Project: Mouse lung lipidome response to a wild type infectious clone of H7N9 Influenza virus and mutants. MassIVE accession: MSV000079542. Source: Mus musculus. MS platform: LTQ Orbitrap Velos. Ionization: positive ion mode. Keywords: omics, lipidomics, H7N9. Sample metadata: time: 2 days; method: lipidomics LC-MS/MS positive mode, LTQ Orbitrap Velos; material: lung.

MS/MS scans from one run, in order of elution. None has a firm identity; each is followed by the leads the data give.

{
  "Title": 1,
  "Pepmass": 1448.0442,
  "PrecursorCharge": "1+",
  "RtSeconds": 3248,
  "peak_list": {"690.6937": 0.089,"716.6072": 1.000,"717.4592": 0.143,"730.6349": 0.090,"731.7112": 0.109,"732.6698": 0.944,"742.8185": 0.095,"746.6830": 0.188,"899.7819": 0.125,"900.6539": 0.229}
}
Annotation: Ion formula probably C82H149N2O14P2+. This ion alone may not settle the call. Some main peaks are unassigned, so the spectrum may be mixed.

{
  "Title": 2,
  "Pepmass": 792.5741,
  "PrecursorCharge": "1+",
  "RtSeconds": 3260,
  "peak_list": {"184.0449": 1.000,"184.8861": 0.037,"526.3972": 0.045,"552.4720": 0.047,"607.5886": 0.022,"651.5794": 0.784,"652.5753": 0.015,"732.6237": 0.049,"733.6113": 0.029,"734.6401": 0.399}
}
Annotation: Ion formula probably C42H83NO10P+. (p = 0.62).
Annotated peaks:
  184.0449 C4H10NO7+

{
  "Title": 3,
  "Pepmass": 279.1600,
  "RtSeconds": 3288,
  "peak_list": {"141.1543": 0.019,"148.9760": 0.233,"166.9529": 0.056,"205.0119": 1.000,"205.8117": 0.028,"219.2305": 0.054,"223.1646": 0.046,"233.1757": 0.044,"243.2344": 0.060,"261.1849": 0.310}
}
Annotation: The ion is C16H23O4+. A better scan would help confirm this. Some main peaks are unassigned, so the spectrum may be mixed.

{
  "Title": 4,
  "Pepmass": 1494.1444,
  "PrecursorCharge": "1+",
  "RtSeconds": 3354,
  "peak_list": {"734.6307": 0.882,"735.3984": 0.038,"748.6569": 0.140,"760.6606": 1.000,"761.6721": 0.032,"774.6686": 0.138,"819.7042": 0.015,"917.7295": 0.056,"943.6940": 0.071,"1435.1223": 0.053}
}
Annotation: Ion formula probably C80H164N2NaO16P2+. This ion alone may not settle the call. Some main peaks are unassigned, so the spectrum may be mixed.

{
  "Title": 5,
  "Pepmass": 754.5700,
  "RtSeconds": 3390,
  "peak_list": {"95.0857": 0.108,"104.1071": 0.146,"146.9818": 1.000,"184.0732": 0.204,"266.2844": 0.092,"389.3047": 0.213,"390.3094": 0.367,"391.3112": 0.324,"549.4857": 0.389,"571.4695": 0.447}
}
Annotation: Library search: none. Formula: undetermined. Small ions: 104.1071 C5H14NO+, 95.0857 C7H11+.

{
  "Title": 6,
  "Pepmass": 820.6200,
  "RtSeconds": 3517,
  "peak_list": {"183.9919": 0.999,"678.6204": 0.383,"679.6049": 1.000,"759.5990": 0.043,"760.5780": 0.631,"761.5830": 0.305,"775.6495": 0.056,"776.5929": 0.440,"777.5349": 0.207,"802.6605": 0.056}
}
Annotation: Ion formula probably C48H87NO7P+.
Annotated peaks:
  183.9919 C7H5O4P+•
  678.6204 C46H80NO2+
  679.6049 C46H79O3+
  760.5780 C46H81O6P+•
  776.5929 C46H83NO6P+

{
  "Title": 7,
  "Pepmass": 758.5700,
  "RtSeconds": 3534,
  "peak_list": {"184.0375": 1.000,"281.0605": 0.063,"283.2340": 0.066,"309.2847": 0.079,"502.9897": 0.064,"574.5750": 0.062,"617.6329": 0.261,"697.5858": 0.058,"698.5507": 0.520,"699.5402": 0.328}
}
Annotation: A weak lead: PC O-32:0;O, C40H82NO8P, [M+Na]+. This ion alone may not settle the call. (p = 0.62).
Annotated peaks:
  698.5507 C40H77NO6P+

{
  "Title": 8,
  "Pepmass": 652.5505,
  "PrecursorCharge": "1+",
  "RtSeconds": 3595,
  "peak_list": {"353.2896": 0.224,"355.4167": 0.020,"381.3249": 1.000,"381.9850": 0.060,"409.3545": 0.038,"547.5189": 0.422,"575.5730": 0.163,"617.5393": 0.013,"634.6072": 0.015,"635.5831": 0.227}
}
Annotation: The ion is C39H74NO6+. A better scan would help confirm this.

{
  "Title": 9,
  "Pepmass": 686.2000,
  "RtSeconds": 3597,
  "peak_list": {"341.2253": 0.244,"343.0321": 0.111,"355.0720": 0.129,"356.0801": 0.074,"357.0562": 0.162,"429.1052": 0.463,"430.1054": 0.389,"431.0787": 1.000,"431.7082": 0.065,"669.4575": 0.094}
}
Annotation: Likely siloxane background ion. A better scan would help confirm this. (p = 0.93)

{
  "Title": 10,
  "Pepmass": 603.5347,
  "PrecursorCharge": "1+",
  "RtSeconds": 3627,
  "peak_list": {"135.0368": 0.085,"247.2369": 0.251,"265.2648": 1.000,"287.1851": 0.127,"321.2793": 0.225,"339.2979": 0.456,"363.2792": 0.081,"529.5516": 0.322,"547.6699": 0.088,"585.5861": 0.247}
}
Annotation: Ion formula probably C39H71O4+. Some main peaks are unassigned, so the spectrum may be mixed.

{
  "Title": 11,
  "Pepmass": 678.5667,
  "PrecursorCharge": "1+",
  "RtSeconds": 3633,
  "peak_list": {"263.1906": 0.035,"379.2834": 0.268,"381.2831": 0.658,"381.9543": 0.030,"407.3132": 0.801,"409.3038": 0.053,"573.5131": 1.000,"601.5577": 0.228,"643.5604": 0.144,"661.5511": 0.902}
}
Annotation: Ion formula probably C41H76NO6+.

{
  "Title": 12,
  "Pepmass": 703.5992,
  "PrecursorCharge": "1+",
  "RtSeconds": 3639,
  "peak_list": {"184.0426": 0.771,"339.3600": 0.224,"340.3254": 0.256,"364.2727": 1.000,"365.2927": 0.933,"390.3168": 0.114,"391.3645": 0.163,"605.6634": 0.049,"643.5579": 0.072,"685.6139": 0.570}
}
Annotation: Ion formula probably C43H79N2O5+. This ion alone may not settle the call.

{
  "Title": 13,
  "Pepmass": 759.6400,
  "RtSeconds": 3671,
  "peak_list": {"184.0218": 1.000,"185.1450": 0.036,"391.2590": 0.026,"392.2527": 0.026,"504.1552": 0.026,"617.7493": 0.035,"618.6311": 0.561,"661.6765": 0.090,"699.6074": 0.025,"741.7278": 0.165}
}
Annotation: Ion formula probably C43H88N2O6P+. A better scan would help confirm this. Some main peaks are unassigned, so the spectrum may be mixed.

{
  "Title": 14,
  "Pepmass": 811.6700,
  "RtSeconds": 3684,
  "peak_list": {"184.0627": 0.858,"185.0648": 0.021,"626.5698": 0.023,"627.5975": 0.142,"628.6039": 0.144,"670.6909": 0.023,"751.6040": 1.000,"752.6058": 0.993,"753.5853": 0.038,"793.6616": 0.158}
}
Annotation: Ion formula probably C47H92N2O6P+. (p = 0.65).
Annotated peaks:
  184.0627 C11H8N2O+•
  628.6039 C42H78NO2+
  751.6040 C45H84O6P+
  752.6058 C45H85O6P+•
  793.6616 C47H90N2O5P+

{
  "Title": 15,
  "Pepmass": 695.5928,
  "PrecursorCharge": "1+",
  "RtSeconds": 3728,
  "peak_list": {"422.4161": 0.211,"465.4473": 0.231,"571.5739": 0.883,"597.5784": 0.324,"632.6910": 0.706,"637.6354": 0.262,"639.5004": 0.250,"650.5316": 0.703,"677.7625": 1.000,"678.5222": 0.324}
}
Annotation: Likely inorganic or metal-containing ion. (p = 0.65)

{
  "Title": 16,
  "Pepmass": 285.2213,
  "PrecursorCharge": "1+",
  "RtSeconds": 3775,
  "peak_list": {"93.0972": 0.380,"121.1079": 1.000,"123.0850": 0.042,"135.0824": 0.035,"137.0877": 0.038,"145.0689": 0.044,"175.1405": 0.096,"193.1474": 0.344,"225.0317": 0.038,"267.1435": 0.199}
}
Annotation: The ion is C20H29O+. A better scan would help confirm this. Some main peaks are unassigned, so the spectrum may be mixed.

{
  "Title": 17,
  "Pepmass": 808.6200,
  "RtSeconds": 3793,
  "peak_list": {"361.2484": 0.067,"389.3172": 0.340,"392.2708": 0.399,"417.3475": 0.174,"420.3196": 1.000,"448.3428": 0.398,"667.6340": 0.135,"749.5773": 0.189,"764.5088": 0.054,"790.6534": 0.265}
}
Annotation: Ion formula probably C47H87NO7P+. A better scan would help confirm this.

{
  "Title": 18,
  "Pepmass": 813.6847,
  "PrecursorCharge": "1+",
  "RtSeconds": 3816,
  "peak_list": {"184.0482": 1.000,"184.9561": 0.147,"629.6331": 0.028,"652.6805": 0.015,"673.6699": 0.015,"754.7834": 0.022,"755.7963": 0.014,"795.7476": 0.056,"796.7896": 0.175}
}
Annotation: Ion formula probably C47H94N2O6P+. This ion alone may not settle the call.

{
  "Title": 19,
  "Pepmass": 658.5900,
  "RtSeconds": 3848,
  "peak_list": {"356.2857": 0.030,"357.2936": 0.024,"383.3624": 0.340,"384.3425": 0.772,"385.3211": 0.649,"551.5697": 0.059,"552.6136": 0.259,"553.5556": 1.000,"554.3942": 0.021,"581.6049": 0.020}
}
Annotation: Ion formula probably C39H78NO6+. What was isolated is the M+2 isotope of that ion.

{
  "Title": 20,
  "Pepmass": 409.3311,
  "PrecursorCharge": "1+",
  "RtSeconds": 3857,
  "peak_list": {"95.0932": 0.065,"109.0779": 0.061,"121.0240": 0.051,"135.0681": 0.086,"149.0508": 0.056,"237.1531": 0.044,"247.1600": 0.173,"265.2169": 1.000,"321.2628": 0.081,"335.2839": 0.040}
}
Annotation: Ion formula probably C25H45O4+.
Annotated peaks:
  265.2169 C17H29O2+

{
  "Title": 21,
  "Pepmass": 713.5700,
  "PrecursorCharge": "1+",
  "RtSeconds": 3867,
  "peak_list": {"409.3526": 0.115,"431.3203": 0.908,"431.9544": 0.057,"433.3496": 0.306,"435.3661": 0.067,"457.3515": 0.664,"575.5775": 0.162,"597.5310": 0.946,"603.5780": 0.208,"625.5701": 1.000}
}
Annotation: The ion is C43H78NaO6+. A better scan would help confirm this.

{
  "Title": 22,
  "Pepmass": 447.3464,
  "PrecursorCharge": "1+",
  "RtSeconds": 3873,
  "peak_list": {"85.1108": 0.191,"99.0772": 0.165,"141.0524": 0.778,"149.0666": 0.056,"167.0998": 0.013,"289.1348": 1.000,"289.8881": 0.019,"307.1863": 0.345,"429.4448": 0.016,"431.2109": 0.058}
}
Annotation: Ion formula probably C28H47O4+. A better scan would help confirm this. Some main peaks are unassigned, so the spectrum may be mixed.

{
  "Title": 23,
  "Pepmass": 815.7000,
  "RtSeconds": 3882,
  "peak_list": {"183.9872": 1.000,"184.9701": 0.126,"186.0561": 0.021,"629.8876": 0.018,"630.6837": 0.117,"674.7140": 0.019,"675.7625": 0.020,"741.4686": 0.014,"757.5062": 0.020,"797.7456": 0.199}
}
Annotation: Ion formula probably C47H96N2O6P+. This ion alone may not settle the call.

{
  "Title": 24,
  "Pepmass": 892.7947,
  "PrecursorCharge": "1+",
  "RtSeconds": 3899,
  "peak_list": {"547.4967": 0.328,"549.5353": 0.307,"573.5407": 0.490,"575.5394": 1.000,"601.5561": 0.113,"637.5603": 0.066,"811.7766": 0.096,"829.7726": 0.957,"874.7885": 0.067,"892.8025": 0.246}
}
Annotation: Ion formula probably C55H106NO7+. (p = 0.52).
Annotated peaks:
  547.4967 C35H65NO3+•
  575.5394 C38H71O3+
  601.5561 C40H73O3+
  811.7766 C51H103O6+
  874.7885 C55H104NO6+
  892.8025 C55H106NO7+ (precursor)

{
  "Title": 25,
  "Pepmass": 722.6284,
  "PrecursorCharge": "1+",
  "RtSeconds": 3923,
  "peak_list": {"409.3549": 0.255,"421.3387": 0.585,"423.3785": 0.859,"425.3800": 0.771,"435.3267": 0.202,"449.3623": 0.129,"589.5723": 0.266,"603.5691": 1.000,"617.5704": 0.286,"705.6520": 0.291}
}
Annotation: The ion is C44H84NO6+. A better scan would help confirm this. (p = 0.96).
Annotated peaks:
  449.3623 C28H49O4+
  589.5723 C43H73+
  603.5691 C40H75O3+
  617.5704 C37H77O6+

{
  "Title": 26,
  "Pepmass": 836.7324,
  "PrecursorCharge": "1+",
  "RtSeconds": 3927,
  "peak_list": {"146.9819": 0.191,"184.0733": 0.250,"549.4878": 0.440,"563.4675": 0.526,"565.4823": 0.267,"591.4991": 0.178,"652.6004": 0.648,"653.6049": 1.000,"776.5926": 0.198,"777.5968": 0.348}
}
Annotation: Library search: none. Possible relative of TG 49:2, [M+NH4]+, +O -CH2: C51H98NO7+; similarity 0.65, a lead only. Formula: undetermined.

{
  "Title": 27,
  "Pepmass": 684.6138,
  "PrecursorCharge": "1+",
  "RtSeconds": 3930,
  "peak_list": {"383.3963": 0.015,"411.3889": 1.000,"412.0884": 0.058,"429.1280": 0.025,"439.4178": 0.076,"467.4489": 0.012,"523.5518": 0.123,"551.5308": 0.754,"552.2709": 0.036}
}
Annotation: The ion is C41H82NO6+. A better scan would help confirm this.

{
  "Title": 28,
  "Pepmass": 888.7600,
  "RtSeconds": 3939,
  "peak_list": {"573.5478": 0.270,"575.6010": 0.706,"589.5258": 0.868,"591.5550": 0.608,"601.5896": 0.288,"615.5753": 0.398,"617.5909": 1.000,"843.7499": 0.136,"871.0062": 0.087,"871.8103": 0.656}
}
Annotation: Ion formula probably C53H103NNaO7+. This ion alone may not settle the call. (p = 0.70).
Annotated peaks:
  573.5478 C35H73O5+
  601.5896 C39H78NaO2+

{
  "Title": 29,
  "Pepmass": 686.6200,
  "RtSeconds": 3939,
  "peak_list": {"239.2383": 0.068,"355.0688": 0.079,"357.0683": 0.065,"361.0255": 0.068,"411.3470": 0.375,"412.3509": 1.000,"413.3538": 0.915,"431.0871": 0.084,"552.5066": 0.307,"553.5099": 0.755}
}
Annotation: Ion formula probably C41H82NO6+. What was isolated is the M+2 isotope of that ion.

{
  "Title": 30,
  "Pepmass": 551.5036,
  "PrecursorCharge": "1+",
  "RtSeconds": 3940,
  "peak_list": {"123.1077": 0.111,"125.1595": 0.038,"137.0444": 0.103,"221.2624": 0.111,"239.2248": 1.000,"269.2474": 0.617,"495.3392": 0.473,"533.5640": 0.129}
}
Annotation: The ion is C35H67O4+. A better scan would help confirm this.
